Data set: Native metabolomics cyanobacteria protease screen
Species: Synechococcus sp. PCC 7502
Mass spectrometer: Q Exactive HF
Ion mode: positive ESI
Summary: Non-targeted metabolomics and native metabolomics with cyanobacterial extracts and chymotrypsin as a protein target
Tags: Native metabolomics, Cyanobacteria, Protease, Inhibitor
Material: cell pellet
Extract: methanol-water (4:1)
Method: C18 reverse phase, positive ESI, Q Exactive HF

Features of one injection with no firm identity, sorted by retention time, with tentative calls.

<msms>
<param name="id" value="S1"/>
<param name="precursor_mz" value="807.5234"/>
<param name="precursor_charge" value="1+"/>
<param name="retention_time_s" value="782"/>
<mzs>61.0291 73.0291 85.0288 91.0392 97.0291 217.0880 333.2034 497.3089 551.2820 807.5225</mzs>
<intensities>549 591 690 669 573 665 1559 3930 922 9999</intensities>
<label>"C2H5O2+" "C3H5O2+" "C4H5O2+" "C3H7O3+" "C5H5O2+" "" "" "C25H46NaO8+" "" "C43H76NaO12+ (precursor)"</label>
</msms>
Tentative composition C43H76NaO12+. (p = 0.69)

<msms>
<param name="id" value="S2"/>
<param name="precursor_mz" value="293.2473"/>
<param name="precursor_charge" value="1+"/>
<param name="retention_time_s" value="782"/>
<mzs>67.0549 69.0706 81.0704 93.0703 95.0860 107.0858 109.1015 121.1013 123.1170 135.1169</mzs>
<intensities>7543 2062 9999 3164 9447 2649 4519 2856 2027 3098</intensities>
<label>"C5H7+" "C5H9+" "C6H9+" "C7H9+" "C7H11+" "C8H11+" "C8H13+" "C9H13+" "C9H15+" "C10H15+"</label>
</msms>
A weak lead: FA 18:3 methyl ester, C19H32O2, [M+H]+. (p = 0.84)

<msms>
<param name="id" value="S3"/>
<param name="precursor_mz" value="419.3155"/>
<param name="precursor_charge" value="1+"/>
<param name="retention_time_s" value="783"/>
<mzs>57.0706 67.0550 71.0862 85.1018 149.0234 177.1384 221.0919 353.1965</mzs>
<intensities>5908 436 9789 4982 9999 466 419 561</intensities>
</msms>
Small ions: 149.0234 C8H5O3+, 85.1018 C6H13+, 71.0862 C5H11+. Often a marker: 149.0234 (phthalate); isomers are possible. No formula scored well. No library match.

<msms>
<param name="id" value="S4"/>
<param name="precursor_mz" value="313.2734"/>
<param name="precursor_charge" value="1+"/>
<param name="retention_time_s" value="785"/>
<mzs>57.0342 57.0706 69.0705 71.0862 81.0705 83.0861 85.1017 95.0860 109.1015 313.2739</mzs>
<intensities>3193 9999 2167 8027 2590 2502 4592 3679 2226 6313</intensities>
<label>"C3H5O+" "C4H9+" "C5H9+" "C5H11+" "C6H9+" "C6H11+" "C6H13+" "C7H11+" "C8H13+" "C19H37O3+ (precursor)"</label>
</msms>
Likely the lipid MG 16:0 (C19H38O4, [M+H-H2O]+). (p = 0.84)

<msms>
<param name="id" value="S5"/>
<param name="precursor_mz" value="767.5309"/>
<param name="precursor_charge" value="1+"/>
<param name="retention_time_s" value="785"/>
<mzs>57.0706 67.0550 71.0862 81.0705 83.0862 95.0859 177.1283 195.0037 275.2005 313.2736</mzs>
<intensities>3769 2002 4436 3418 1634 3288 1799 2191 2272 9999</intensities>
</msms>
Small ions: 95.0859 C7H11+, 83.0862 C6H11+, 81.0705 C6H9+, 71.0862 C5H11+. No formula scored well. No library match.

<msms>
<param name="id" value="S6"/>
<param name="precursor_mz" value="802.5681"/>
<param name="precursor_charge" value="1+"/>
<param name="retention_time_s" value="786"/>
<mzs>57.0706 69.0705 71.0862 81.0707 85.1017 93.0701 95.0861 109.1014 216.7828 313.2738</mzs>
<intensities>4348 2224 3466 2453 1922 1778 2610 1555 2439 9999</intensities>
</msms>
Small ions: 109.1014 C8H13+, 95.0861 C7H11+, 93.0701 C7H9+, 85.1017 C6H13+, 71.0862 C5H11+, 69.0705 C5H9+. No formula scored well. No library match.

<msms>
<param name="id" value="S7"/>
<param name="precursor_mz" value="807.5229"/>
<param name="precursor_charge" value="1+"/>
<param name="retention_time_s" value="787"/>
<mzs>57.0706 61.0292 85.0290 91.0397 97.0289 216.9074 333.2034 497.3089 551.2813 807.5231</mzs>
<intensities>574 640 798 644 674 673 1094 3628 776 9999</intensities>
<label>"C4H9+" "C2H5O2+" "C4H5O2+" "C3H7O3+" "C5H5O2+" "" "" "C25H46NaO8+" "" "C43H76NaO12+ (precursor)"</label>
</msms>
Tentative composition C43H76NaO12+. (p = 0.69)

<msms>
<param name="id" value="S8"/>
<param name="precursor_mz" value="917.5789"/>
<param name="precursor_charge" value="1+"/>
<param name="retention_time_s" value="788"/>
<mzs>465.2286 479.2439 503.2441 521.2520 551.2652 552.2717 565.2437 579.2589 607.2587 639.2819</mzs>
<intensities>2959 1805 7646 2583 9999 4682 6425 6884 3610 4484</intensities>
<label>"C28H33O6+" "C29H35O6+" "C31H35O6+" "" "C30H37N3O7+•" "C30H38N3O7+" "" "" "" "C36H39N4O7+"</label>
</msms>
Tentative composition C56H77N4O7+. (p = 0.54).
Structure candidates for C56H76N4O7 [M+H]+, most likely first: C=Cc1c(C)c2cc3nc(c4c5nc(cc6[nH]c(cc1[nH]2)c(C)c6CC)C(C)=C5C(=O)OC4(OC)C(=O)OC)C(CCC(=O)OCC=C(C)CCCC(C)CCCC(C)CCCC(C)C)C3C: 27%; C=Cc1c2[nH]c(c1C)C=C1N=C(C(=C(O)C(=O)OC)C3=NC(=CC4=NC(=C2)C(C)=C4CC)C(C)=C3C(=O)OC)C(CCC(=O)OCC=C(C)CCCC(C)CCCC(C)CCCC(C)C)C1C: 4%; none of these: 69%

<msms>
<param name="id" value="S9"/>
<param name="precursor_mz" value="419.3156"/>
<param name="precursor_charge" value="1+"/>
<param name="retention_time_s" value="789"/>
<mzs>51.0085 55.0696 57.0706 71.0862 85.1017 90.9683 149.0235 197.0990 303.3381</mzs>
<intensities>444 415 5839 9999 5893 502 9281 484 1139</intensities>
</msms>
Tentative formulas, best first: C26H43O4+ (58% of fragment height). The first would be C26H42O4 as [M+H]+. Assuming C26H43O4+: assigned ions: 149.0235 C8H5O3+, 85.1017 C6H13+, 71.0862 C5H11+, 57.0706 C4H9+, 51.0085 H3O3+. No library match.

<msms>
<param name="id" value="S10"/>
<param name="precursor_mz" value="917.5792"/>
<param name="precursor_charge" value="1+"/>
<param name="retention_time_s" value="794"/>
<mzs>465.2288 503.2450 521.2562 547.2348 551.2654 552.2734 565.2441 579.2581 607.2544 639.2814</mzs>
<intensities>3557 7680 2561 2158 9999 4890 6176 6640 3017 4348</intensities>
<label>"" "" "" "C33H31N4O4+" "C30H37N3O7+•" "C30H38N3O7+" "" "" "" ""</label>
</msms>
Tentative composition C56H77N4O7+. (p = 0.54).
Structure candidates for C56H76N4O7 [M+H]+, most likely first: C=Cc1c(C)c2cc3nc(c4c5nc(cc6[nH]c(cc1[nH]2)c(C)c6CC)C(C)=C5C(=O)OC4(OC)C(=O)OC)C(CCC(=O)OCC=C(C)CCCC(C)CCCC(C)CCCC(C)C)C3C: 27%; C=Cc1c2[nH]c(c1C)C=C1N=C(C(=C(O)C(=O)OC)C3=NC(=CC4=NC(=C2)C(C)=C4CC)C(C)=C3C(=O)OC)C(CCC(=O)OCC=C(C)CCCC(C)CCCC(C)CCCC(C)C)C1C: 4%; none of these: 69%

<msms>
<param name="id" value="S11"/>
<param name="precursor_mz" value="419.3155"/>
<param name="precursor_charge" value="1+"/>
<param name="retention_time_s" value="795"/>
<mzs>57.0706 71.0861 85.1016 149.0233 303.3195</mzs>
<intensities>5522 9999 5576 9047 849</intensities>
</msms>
Small ions: 85.1016 C6H13+, 71.0861 C5H11+. No formula scored well. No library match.

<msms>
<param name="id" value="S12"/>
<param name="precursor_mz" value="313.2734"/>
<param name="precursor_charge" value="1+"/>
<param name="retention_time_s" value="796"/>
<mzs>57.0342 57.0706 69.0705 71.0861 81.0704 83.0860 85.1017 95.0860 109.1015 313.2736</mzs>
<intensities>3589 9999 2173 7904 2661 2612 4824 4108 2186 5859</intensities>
<label>"C3H5O+" "C4H9+" "C5H9+" "C5H11+" "C6H9+" "C6H11+" "C6H13+" "C7H11+" "C8H13+" "C19H37O3+ (precursor)"</label>
</msms>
Likely the lipid MG 16:0 (C19H38O4, [M+H-H2O]+). (p = 0.84)

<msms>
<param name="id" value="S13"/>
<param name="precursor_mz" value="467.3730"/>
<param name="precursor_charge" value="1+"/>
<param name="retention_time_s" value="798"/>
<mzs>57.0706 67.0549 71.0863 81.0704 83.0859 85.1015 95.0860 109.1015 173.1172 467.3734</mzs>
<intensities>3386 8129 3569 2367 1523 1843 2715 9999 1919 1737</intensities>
<label>"C4H9+" "C5H7+" "C5H11+" "C6H9+" "C6H11+" "C6H13+" "C7H11+" "C8H13+" "C9H17O3+" "C28H51O5+ (precursor)"</label>
</msms>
Tentative composition C28H51O5+. (p = 0.81)

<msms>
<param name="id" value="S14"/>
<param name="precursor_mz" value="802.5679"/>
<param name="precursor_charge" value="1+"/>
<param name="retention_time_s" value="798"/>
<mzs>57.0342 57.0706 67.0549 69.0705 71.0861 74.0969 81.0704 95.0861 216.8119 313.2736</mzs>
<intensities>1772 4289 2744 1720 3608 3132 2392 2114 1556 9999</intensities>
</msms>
Small ions: 95.0861 C7H11+, 81.0704 C6H9+, 74.0969 C4H12N+, 71.0861 C5H11+, 69.0705 C5H9+, 67.0549 C5H7+. No formula scored well. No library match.

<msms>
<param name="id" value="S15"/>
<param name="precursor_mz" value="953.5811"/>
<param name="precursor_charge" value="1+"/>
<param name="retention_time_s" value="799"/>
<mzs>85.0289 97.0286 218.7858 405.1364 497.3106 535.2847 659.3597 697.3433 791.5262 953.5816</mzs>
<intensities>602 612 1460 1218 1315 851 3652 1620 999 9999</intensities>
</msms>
Small ions: 97.0286 C5H5O2+, 85.0289 C4H5O2+. No formula scored well. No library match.
